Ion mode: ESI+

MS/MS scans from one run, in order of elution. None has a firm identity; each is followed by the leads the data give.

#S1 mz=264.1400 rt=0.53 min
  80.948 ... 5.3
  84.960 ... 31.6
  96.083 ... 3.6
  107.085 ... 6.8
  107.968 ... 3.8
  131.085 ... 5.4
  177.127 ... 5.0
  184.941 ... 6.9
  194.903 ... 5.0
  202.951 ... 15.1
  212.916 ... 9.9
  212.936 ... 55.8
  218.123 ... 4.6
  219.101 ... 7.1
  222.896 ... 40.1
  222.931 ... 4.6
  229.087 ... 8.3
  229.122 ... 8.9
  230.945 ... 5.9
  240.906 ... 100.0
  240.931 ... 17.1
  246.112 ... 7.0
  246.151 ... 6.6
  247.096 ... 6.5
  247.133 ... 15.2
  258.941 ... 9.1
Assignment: By mass alone: 131.085 C10H11+, 107.085 C8H11+.

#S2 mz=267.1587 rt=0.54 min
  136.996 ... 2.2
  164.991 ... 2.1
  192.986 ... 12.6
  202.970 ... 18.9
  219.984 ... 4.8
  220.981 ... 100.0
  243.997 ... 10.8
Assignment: Best ion formula, uncertain: C15H23O4+. Some main peaks are unassigned, so the spectrum may be mixed.

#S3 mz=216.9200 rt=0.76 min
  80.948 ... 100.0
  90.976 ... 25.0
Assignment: Reads as inorganic or metal-containing ion.

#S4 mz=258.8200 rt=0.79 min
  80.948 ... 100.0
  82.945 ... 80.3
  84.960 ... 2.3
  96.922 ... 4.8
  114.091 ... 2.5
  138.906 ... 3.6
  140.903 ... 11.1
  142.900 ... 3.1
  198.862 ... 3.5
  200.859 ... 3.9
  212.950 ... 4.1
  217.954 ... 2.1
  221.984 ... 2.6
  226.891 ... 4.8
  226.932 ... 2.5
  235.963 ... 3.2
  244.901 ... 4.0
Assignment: Best ion formula, uncertain: C4HCl6+. Some main peaks are unassigned, so the spectrum may be mixed.

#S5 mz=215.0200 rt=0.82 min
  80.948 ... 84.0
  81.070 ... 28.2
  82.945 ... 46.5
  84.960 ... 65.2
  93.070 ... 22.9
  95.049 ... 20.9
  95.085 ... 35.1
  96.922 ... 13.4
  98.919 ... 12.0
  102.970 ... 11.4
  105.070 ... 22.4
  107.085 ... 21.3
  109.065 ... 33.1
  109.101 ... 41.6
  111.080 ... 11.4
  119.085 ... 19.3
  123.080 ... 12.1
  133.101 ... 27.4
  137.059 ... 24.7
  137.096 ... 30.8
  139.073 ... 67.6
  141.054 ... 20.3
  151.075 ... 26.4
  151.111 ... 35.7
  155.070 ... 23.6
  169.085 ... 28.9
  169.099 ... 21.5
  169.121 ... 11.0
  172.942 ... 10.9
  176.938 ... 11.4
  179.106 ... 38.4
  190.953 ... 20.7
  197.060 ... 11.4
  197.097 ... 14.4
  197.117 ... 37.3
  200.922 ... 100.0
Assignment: By mass alone: 95.049 C6H7O+.

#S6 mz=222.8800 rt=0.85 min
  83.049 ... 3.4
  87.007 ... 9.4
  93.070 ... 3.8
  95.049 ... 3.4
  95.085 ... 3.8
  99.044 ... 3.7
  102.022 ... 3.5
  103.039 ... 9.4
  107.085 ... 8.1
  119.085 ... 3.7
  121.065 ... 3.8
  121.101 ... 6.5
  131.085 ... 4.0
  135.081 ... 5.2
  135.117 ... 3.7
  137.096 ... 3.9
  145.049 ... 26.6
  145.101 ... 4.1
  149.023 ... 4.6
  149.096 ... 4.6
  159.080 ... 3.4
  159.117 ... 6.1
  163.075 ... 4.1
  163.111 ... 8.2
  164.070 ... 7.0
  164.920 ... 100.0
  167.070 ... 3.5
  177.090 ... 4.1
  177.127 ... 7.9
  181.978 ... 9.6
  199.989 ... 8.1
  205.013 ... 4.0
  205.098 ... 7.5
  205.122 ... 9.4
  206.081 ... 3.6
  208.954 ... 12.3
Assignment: No confident match or formula.

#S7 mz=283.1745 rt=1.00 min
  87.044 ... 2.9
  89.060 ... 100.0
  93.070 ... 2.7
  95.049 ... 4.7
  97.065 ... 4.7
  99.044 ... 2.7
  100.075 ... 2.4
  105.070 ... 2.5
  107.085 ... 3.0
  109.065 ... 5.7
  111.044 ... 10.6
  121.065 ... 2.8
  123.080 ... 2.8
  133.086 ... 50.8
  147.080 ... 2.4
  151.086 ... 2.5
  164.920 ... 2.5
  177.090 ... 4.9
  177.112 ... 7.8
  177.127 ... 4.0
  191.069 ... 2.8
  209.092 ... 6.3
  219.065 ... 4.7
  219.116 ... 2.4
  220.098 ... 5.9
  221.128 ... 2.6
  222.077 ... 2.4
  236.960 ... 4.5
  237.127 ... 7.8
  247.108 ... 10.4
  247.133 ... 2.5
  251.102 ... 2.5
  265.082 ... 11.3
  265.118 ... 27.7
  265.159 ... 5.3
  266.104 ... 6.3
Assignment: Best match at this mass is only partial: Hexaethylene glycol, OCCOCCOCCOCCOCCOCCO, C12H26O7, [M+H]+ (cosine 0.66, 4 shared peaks). Candidate ion formulas, none certain: C12H27O7+, score 0.52. If right, neutral C12H26O7, [M+H]+. Assuming C12H27O7+: main product ions: 177.112 C8H17O4+, 111.044 C6H7O2+, 109.065 C7H9O+, 97.065 C6H9O+, 95.049 C6H7O+, 89.060 C4H9O2+.

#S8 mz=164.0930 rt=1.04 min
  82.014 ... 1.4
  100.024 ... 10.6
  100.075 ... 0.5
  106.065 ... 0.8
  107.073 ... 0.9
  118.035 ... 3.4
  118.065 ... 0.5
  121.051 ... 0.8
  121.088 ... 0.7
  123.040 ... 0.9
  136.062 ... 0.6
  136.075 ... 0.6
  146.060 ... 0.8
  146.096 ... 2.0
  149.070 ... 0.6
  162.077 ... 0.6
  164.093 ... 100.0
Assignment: Composition C7H10N5+; not identified further.

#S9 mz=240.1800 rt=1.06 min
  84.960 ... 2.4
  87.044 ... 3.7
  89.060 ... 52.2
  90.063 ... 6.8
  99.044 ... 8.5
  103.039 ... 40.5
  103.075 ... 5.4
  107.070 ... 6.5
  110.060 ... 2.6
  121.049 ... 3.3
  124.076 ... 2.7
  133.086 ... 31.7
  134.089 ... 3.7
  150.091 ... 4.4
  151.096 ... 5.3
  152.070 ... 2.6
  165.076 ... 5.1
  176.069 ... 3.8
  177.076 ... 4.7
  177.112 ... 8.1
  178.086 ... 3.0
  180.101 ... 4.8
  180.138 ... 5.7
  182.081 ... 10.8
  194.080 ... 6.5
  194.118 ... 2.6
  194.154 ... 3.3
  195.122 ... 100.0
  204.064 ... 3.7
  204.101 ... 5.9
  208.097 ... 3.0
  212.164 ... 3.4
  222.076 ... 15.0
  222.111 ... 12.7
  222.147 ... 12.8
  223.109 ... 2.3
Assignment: Ion C10H26NO5+, likely [M+NH4]+ of C10H22O5; structure open. Likely class: Organooxygen compounds.
Fragment ions: m/z 195.122 C8H19O5+ loss of C2H7N; m/z 177.112 C8H17O4+ loss of C2H9NO; m/z 151.096 C6H15O4+ loss of C4H11NO; m/z 107.070 C4H11O3+; m/z 103.075 C5H11O2+; m/z 103.039 C4H7O3+; m/z 99.044 C5H7O2+; m/z 89.060 C4H9O2+
Structure candidates for C10H22O5 [M+NH4]+, most likely first: 3,6,9,12-Tetraoxatetradecan-1-ol, CCOCCOCCOCCOCCO 43%; other 57%

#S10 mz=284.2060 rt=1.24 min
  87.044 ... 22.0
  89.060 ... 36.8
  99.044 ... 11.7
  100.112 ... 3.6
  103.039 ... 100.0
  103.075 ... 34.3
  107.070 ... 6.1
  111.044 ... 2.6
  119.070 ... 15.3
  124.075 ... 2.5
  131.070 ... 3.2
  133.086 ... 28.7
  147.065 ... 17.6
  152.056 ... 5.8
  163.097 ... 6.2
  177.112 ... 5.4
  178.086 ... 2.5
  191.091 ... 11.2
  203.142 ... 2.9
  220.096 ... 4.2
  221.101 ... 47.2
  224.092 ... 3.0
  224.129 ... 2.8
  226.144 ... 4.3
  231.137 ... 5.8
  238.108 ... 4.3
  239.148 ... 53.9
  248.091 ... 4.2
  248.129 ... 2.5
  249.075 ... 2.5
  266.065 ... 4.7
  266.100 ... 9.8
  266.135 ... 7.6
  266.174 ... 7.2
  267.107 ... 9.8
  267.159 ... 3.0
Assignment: Ion C12H30NO6+, likely [M+NH4]+ of C12H26O6; structure open.
Fragment ions: m/z 239.148 C10H23O6+ loss of C2H7N; m/z 147.065 C6H11O4+; m/z 119.070 C5H11O3+; m/z 107.070 C4H11O3+; m/z 103.075 C5H11O2+; m/z 103.039 C4H7O3+; m/z 99.044 C5H7O2+; m/z 89.060 C4H9O2+; m/z 87.044 C4H7O2+

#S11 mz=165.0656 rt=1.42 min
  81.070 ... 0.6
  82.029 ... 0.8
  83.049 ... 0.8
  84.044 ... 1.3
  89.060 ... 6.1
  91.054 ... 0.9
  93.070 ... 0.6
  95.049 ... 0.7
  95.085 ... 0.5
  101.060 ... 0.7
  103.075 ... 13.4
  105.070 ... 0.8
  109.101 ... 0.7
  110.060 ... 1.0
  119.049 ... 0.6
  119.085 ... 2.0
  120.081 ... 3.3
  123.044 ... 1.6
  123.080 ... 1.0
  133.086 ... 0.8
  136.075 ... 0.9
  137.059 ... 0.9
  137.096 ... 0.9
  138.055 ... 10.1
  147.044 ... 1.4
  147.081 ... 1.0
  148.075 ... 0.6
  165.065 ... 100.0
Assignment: Composition C8H9N2O2+; not identified further.

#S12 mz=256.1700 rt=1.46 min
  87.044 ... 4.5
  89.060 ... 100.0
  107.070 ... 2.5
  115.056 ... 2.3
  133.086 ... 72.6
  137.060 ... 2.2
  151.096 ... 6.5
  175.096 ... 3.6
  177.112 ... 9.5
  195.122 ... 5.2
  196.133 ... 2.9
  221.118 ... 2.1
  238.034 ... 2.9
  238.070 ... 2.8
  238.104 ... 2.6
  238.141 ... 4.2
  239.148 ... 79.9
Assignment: Unassigned.

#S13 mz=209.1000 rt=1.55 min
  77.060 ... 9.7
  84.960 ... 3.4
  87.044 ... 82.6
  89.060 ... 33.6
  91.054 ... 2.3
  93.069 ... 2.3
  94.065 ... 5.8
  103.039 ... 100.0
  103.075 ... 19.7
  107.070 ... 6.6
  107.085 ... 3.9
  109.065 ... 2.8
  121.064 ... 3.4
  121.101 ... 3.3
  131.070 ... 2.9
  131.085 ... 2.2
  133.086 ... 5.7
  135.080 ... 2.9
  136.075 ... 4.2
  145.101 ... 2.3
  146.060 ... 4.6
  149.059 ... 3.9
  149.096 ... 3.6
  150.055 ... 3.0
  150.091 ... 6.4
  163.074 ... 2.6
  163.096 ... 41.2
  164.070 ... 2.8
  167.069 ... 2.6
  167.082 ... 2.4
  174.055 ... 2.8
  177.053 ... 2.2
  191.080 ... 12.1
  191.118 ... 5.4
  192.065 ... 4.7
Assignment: By mass alone: 163.096 C7H15O4+, 107.070 C4H11O3+, 103.075 C5H11O2+, 103.039 C4H7O3+, 89.060 C4H9O2+, 87.044 C4H7O2+. Commonly read as 89.060 (polyethylene glycol unit), though other structures fit.

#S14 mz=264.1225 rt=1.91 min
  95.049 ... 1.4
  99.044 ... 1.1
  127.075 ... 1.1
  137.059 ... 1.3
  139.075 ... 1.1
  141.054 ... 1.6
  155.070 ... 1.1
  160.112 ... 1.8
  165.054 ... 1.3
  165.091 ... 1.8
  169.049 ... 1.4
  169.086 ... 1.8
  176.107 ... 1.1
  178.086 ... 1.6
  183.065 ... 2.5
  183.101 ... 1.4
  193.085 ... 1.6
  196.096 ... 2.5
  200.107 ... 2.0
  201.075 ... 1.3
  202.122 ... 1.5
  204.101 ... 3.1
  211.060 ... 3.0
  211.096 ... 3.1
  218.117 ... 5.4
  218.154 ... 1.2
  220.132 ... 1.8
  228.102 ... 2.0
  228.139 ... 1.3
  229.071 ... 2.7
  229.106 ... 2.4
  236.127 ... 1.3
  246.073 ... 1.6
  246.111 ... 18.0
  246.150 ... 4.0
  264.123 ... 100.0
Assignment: Composition C14H18NO4+; not identified further.

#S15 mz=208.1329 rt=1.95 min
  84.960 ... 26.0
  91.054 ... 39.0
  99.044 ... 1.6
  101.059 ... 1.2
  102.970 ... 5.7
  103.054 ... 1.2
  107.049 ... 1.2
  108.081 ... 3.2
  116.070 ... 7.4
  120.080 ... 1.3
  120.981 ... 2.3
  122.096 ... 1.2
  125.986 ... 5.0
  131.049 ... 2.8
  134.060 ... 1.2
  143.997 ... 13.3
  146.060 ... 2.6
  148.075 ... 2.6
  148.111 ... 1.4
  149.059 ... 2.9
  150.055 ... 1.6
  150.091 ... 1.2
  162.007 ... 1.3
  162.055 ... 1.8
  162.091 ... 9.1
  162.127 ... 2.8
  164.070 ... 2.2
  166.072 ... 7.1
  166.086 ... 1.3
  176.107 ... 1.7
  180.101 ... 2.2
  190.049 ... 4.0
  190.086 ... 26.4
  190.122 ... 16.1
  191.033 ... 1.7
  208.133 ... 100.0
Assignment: Composition C12H18NO2+; not identified further.
